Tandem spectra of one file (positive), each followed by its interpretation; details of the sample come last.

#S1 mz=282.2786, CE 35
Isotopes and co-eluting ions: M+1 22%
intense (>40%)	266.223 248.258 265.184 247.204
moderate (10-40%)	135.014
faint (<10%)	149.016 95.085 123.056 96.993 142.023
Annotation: Composition C18H36NO+; not identified further. This scan alone may not settle the call. Much of the strong signal is not assigned to this ion. Elutes at 89.5 min.

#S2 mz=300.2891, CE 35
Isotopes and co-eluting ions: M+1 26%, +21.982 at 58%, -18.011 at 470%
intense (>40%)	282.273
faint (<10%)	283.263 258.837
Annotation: Composition C18H38NO2+; not identified further. Much of the strong signal is not assigned to this ion. Elutes at 89.6 min.

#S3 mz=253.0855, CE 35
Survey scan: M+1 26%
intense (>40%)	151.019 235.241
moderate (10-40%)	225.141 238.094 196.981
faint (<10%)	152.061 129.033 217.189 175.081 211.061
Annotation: Best ion formula, uncertain: C16H13O3+. Confidence 0.66. Elutes at 89.5 min.
Peaks:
129.033: C9H5O+

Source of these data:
Mass spectrometer: LTQ-FT (Thermo Fisher Scientific)
Sample: blank or medium control
Data set: LC-MS analysis of parsley
